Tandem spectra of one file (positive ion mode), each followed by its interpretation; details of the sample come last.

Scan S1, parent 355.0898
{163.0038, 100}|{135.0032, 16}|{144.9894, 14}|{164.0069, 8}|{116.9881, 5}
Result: Candidate ion formulas, none certain: C11H20N2O9P+ (96% of fragment height). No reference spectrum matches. tR 2.1 min.

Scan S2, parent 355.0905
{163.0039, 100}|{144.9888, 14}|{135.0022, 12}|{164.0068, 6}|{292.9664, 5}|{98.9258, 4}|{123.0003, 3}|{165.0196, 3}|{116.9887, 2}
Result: Candidate ion formulas, none certain: C14H19N4O3S2+ (76% of fragment height). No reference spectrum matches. tR 1.5 min.

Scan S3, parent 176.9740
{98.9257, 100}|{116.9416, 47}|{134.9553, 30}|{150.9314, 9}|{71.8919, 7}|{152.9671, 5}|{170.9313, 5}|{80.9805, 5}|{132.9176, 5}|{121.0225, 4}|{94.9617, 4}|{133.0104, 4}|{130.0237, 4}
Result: Likely inorganic or metal-containing ion. tR 1.1 min.

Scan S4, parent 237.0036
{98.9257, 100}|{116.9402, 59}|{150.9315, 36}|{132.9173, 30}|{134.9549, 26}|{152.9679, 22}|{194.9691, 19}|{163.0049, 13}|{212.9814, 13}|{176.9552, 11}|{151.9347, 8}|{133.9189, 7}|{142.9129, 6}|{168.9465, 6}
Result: Likely inorganic or metal-containing ion. tR 1.9 min.

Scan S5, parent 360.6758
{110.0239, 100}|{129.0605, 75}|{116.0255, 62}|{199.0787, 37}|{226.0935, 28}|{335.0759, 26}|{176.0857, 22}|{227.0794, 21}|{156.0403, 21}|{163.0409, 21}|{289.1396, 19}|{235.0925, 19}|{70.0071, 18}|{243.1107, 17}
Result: Small ions: 110.0239 C5H4NO2+. No confident formula. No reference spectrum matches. tR 2.1 min.

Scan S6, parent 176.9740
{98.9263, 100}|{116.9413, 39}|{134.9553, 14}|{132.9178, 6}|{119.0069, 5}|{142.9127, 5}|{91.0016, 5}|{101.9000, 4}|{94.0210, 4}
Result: Likely inorganic or metal-containing ion. tR 1.4 min.

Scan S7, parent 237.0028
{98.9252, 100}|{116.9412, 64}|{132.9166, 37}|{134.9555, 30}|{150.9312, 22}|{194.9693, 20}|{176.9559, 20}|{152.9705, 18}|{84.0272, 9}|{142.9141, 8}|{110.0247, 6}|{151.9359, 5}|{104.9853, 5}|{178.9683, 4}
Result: Likely inorganic or metal-containing ion. tR 1.3 min.

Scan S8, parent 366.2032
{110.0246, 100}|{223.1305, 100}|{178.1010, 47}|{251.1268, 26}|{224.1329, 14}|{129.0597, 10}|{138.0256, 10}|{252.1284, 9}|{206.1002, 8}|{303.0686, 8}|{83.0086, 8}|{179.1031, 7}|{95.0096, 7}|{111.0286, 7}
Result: Small ions: 110.0246 C5H4NO2+. No confident formula. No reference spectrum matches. tR 1.4 min.

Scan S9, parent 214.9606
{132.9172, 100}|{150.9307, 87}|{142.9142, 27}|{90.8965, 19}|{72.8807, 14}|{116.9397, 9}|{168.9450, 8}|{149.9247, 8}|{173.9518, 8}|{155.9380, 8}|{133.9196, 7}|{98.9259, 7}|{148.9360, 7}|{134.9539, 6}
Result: Likely inorganic or metal-containing ion. tR 1.6 min.

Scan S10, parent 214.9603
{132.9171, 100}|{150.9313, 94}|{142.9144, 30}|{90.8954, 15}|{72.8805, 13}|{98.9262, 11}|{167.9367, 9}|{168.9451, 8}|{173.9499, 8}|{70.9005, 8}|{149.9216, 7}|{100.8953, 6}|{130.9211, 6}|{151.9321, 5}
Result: Likely inorganic or metal-containing ion. tR 1.5 min.

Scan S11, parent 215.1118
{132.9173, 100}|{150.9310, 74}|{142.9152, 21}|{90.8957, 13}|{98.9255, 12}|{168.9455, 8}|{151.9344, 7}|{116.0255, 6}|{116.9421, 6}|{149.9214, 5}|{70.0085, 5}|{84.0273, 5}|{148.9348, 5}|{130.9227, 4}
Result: Likely inorganic or metal-containing ion. tR 0.6 min.

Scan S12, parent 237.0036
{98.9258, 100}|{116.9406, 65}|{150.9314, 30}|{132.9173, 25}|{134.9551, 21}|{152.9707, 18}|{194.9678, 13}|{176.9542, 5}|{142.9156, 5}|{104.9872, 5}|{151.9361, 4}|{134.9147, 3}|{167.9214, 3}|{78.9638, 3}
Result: Likely inorganic or metal-containing ion. tR 1.3 min.

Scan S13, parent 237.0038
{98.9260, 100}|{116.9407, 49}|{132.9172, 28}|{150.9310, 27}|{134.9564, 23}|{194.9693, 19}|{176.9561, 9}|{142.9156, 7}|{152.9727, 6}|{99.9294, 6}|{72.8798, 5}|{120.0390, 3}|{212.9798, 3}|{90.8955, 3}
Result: Likely inorganic or metal-containing ion. tR 1.2 min.

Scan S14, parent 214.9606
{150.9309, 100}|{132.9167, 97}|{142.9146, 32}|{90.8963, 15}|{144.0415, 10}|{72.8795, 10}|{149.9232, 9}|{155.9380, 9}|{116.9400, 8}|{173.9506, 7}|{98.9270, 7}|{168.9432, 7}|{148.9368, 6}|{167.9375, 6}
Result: Likely inorganic or metal-containing ion. tR 1.5 min.

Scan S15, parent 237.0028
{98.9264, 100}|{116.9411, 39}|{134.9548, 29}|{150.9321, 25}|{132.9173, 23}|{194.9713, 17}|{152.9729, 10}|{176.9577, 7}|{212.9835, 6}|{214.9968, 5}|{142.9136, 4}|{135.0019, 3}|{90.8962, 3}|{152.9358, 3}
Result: Likely inorganic or metal-containing ion. tR 1.1 min.

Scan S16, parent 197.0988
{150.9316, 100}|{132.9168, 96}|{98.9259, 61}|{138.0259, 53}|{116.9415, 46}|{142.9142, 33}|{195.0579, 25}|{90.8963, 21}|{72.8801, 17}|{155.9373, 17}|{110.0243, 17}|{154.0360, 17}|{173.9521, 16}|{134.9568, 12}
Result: Losses from the precursor: C3H9N to 138.0259. No confident formula. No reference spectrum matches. tR 1.9 min.

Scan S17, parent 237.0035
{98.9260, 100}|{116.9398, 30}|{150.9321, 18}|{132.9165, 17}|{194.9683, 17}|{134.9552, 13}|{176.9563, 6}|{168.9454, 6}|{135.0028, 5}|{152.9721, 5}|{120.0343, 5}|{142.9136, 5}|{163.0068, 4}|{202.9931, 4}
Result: Likely inorganic or metal-containing ion. tR 1.8 min.

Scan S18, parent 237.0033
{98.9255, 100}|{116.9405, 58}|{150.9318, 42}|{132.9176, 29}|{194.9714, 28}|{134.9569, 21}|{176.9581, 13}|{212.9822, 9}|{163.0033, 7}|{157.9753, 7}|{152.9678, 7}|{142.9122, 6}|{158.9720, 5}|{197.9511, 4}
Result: Likely inorganic or metal-containing ion. tR 1.8 min.

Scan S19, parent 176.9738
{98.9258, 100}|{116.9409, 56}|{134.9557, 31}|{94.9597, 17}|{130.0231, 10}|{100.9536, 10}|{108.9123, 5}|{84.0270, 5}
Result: Likely inorganic or metal-containing ion. tR 1.0 min.

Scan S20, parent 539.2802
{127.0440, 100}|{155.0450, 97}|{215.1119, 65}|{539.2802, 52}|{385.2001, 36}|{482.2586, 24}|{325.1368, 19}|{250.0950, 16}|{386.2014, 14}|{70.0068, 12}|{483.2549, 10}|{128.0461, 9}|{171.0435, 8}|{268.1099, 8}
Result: Small ions: 155.0450 C6H7N2O3+. No confident formula. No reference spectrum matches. tR 1.7 min.

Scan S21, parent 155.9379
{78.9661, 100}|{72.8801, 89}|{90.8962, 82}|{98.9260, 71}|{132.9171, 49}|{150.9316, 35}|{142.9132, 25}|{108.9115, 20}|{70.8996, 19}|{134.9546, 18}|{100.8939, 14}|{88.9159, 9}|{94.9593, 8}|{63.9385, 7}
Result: Likely inorganic or metal-containing ion. tR 0.8 min.

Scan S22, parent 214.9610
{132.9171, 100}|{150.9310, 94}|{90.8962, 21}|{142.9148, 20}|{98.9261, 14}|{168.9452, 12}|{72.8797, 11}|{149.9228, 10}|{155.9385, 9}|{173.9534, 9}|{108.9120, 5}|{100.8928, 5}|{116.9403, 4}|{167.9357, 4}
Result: Likely inorganic or metal-containing ion. tR 1.6 min.

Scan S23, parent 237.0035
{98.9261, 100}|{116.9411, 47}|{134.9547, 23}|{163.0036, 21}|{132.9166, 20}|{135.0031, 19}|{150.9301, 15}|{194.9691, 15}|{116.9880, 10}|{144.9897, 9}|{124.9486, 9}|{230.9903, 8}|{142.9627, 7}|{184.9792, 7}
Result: Likely inorganic or metal-containing ion. tR 1.9 min.

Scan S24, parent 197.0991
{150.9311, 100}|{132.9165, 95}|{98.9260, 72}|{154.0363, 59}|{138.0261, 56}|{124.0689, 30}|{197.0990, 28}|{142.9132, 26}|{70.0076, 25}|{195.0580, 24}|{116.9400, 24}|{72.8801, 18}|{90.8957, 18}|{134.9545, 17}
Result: Losses from the precursor: C3H9N to 138.0261. No confident formula. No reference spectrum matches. tR 1.9 min.

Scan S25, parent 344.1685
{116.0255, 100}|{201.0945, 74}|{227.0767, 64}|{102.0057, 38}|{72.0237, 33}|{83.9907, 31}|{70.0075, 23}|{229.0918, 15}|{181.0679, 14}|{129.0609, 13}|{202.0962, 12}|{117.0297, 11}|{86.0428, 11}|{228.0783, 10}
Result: No confident formula. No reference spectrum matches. tR 0.6 min.

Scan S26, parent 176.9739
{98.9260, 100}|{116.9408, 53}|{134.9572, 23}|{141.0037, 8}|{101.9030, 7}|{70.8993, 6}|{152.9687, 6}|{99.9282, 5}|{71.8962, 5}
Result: Likely inorganic or metal-containing ion. tR 1.8 min.

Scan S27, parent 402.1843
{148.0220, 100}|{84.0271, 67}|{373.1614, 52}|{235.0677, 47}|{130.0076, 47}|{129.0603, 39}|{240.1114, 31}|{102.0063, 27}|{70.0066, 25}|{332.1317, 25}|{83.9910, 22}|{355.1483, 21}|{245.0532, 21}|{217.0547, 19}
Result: No confident formula. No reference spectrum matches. tR 0.9 min.

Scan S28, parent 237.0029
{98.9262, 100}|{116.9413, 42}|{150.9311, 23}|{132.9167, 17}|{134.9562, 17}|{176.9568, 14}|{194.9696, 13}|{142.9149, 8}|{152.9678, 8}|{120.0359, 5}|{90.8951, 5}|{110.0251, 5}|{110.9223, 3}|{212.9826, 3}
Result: Likely inorganic or metal-containing ion. tR 1.2 min.

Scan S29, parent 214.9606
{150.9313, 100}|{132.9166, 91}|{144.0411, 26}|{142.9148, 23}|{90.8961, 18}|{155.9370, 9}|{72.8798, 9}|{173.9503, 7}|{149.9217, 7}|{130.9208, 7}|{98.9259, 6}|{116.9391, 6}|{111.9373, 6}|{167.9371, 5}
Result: Likely inorganic or metal-containing ion. tR 1.4 min.

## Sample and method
Species: Bacteroides vulgatus
MS platform: impact HD
Preparation in this study: Cultures in diluted BHI, anaerobic, 48 h; extracted with 50% methanol-water; UltiMate 3000 UPLC, Kinetex C18 column (50x2.1 mm, 1.7 um), Maxis Impact Q-TOF, ESI positive mode.
Study design: Human gut bacteria were grown anaerobically in diluted BHI supplemented with coffee extract or a chemical mixture to study microbial biotransformation. Cultures of four species are compared with uninoculated medium controls and unsupplemented cultures.
Treatment: coffee extract
Strain: ATCC 8482
Extract: 50% methanol-water
Setting: anaerobic
Time: 48 h
Medium: diluted BHI
Dataset: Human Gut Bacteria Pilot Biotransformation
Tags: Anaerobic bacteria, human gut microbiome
